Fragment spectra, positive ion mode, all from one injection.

Scan(spectrum="S1", pepmass=317.2094, precursor_charge="1+", mz=[55.0175,55.0544,67.0531,71.0465,91.0534,93.0685,95.0865,105.0698,117.0689,119.0852,121.1003,129.0691,131.0856,145.1008,147.1154,153.0708,154.0776,155.0848,157.1005,159.1167,160.1194,168.0923,169.1008,170.0720,170.1061,171.1156,177.1271,183.1169,185.1293,195.1176,196.0871,197.0972,197.1315,211.1098,211.1464,213.1276], intensity=[26,85,43,25,44,22,63,91,29,68,30,46,63,36,24,47,46,79,44,25,26,55,83,26,23,100,24,80,22,27,35,32,26,30,48,26], ann=["C3H3O+","C4H7+","","","C7H7+","","","C8H9+","C9H9+","C9H11+","C9H13+","C10H9+","C10H11+","C11H13+","","","","C12H11+","C12H13+","C12H15+","","","C13H13+","","","","C12H17O+","","","","","","C15H17+","","",""])
-> Likely formula C18H30O3 ([M+Na]+, ion C18H30NaO3+). Another ion of the same compound would help confirm this. (p = 0.70). RT 6.6 min.

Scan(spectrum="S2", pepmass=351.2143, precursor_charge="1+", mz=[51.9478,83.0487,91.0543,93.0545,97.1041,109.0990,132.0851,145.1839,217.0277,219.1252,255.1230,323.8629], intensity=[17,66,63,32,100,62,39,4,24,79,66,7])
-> Low-mass fragments fit 93.0545 C3H9O3+, 91.0543 C7H7+, 83.0487 C5H7O+. RT 6.8 min.

Scan(spectrum="S3", pepmass=357.2638, precursor_charge="1+", mz=[69.0324,81.0705,83.0835,85.0643,93.0692,93.0981,99.0724,107.0848,107.1150,109.0644,119.0869,123.1184,127.0464,136.0509,141.0907,144.9037,147.1161,149.1307,159.1138,162.1362,165.1267,187.1488,199.1459,204.1880,265.0799,307.1602], intensity=[77,93,4,13,78,2,27,73,3,100,21,10,5,30,33,5,40,9,12,20,51,11,27,9,38,16], ann=["C4H5O+","C6H9+","","C5H9O+","C7H9+","","","C8H11+","","C7H9O+","","","","C8H8O2+•","C8H13O2+","","C11H15+","","","","C11H17O+","C14H19+","","","",""])
-> Best ion formula, uncertain: C20H37O5+. (p = 0.88). RT 6.7 min.

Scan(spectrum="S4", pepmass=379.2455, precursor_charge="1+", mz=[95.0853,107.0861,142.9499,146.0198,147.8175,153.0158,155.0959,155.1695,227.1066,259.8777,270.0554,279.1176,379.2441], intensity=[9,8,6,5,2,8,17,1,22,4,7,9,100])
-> Composition C20H36NaO5+; not identified further. Another ion of the same compound would help confirm this. RT 6.6 min.

Scan(spectrum="S5", pepmass=317.2094, precursor_charge="1+", mz=[71.0487,87.0447,93.0700,95.0838,104.0610,105.0695,111.0799,113.0605,115.0528,117.0713,119.0872,123.0449,128.0605,129.0693,133.1004,145.1005,157.1002,167.0021,169.0991,170.1059,175.1095,177.0925,181.0997,182.1074,185.0965,185.1306,192.0897,195.1178,196.1253,197.1330,197.1544,206.1089,211.1102,213.1277,214.0972,233.1306], intensity=[50,26,54,37,19,100,44,26,45,29,32,49,31,35,51,50,42,19,50,18,18,30,67,32,18,18,37,30,69,53,53,32,52,46,25,21], ann=["C4H7O+","C4H7O2+","C7H9+","","C8H8+•","C8H9+","C7H11O+","C6H9O2+","","","","C7H7O2+","","C10H9+","C10H13+","C11H13+","C12H13+","","","","C10H16NaO+","","","","","","","","","C15H17+","","","","","",""])
-> Likely formula C18H30O3 ([M+Na]+, ion C18H30NaO3+). Another ion of the same compound would help confirm this. (p = 0.73). RT 6.6 min.

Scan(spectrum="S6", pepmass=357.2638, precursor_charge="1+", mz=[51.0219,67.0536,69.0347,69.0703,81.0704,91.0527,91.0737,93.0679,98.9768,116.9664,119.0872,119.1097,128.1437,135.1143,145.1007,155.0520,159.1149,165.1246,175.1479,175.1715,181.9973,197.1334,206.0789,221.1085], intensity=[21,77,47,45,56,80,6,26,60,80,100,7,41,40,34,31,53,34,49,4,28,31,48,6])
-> Likely formula C20H36O5 ([M+H]+, ion C20H37O5+). Some main peaks are unassigned, so the spectrum may be mixed. RT 6.8 min.

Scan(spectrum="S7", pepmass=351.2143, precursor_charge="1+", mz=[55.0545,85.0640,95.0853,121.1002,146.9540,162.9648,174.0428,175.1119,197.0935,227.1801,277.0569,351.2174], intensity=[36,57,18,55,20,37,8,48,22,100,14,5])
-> Low-mass fragments fit 95.0853 C7H11+, 55.0545 C4H7+. RT 6.7 min.

Scan(spectrum="S8", pepmass=293.2110, precursor_charge="1+", mz=[53.0396,55.0173,55.0540,57.0337,66.0459,67.0540,69.0696,79.0543,81.0703,91.0548,93.0697,95.0485,95.0845,97.1005,101.0027,105.0694,107.0830,109.0647,115.0030,119.0834,131.0872,134.9566,137.0972,140.0421,146.1103,188.9377,222.1579,275.2000], intensity=[42,54,10,7,16,100,9,29,54,18,32,23,37,41,41,36,10,28,6,27,8,11,30,13,11,27,5,22], ann=["","C3H3O+","C4H7+","C3H5O+","","C5H7+","C5H9+","C6H7+","C6H9+","C7H7+","C7H9+","C6H7O+","C7H11+","C7H13+","","C8H9+","","C7H9O+","","","","","","","","","","C18H27O2+"])
-> Likely formula C18H28O3 ([M+H]+, ion C18H29O3+). (p = 0.74). RT 6.6 min.

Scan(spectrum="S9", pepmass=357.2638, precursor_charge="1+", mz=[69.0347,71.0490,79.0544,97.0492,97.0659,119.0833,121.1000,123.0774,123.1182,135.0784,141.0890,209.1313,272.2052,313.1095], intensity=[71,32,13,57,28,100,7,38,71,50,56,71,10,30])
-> Composition C20H37O5+; not identified further. This scan alone may not settle the call. Some main peaks are unassigned, so the spectrum may be mixed. RT 6.7 min.

Scan(spectrum="S10", pepmass=357.2638, precursor_charge="1+", mz=[71.0485,81.0698,83.0481,97.0560,99.0799,119.0847,123.0808,123.1179,134.0384,147.1138,165.1623,279.0625], intensity=[44,56,35,73,59,100,43,84,7,8,33,41], ann=["C4H7O+","C6H9+","C5H7O+","","C6H11O+","C9H11+","C8H11O+","","","","",""])
-> Best ion formula, uncertain: C20H37O5+. (p = 0.81). RT 6.8 min.

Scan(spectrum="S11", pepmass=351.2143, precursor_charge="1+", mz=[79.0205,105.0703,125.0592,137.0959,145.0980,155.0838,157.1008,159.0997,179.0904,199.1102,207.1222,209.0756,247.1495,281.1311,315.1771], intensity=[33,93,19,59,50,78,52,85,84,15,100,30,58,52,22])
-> Low-mass fragments fit 157.1008 C12H13+, 137.0959 C9H13O+, 125.0592 C7H9O2+, 105.0703 C8H9+. RT 6.7 min.

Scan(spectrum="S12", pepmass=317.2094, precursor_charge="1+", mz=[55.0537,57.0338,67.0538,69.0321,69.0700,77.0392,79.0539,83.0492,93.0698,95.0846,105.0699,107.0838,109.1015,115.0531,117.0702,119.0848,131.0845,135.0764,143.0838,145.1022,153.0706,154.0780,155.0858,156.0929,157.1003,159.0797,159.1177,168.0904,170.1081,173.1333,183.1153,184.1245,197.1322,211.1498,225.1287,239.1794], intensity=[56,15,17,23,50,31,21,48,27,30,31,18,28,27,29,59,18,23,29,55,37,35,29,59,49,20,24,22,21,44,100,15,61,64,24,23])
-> Low-mass fragments fit 155.0858 C12H11+, 119.0848 C9H11+, 117.0702 C9H9+, 109.1015 C8H13+, 105.0699 C8H9+, 93.0698 C7H9+, 83.0492 C5H7O+, 79.0539 C6H7+, 69.0700 C5H9+, 67.0538 C5H7+, 57.0338 C3H5O+, 55.0537 C4H7+. RT 6.7 min.

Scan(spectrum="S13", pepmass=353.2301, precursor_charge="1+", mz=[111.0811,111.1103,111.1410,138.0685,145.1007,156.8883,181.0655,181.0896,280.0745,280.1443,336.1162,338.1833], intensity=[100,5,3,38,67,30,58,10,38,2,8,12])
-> Best ion formula, uncertain: C18H34NaO5+. Another ion of the same compound would help confirm this. RT 6.6 min.

Scan(spectrum="S14", pepmass=379.2455, precursor_charge="1+", mz=[55.0530,66.9845,74.0053,79.0538,98.9751,109.1006,109.1443,118.0756,118.0971,135.0788,151.1859,235.1701,379.2461], intensity=[2,2,1,1,11,16,1,17,1,13,2,2,100], ann=["","","","C6H7+","","C8H13+","","","","C7H12NaO+","","","C20H36NaO5+ (precursor)"])
-> Best ion formula, uncertain: C20H36NaO5+. Another ion of the same compound would help confirm this. (p = 0.79). RT 6.8 min.

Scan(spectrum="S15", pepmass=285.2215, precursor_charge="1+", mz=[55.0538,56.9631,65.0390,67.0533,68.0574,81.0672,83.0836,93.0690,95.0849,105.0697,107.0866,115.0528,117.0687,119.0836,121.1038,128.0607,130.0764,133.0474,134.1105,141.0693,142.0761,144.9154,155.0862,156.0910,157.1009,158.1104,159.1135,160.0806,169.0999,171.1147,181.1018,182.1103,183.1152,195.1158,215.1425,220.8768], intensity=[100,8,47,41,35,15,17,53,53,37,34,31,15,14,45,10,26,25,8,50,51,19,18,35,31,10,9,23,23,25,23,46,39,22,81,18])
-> Composition C20H29O+; not identified further. RT 6.8 min.

Scan(spectrum="S16", pepmass=357.2638, precursor_charge="1+", mz=[56.9641,69.0322,69.0695,71.0496,79.0539,81.0701,93.0687,97.0660,105.0703,109.1008,109.9657,110.0641,117.0705,118.0778,121.1002,123.1164,125.0946,133.1001,133.1234,137.0948,141.0919,147.1168,151.1114,157.1017,163.1136,165.0559,165.0816,204.0113,210.0457,229.1634,249.0192], intensity=[61,58,17,68,31,100,39,31,69,15,13,5,71,45,18,74,23,27,2,26,53,77,21,54,34,40,2,7,7,23,7], ann=["","","C5H9+","C4H7O+","C6H7+","C6H9+","","","C8H9+","C8H13+","","","C9H9+","C9H10+•","C9H13+","C9H15+","","C10H13+","","","","C11H15+","C10H15O+","C12H13+","","","","","","",""])
-> Best ion formula, uncertain: C20H37O5+. (p = 0.89). RT 6.8 min.

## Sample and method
Species: Austrobuxus carunculatus
Preparation in this study: Fruit extracted with ethyl acetate; Agilent 6540 Q-TOF LC-MS/MS, DDA, positive ionisation.
Extract: ethyl acetate
Material: fruit
Method: Agilent 6540 Q-TOF, DDA, positive mode
Project: Austrobuxus carunculatus submission
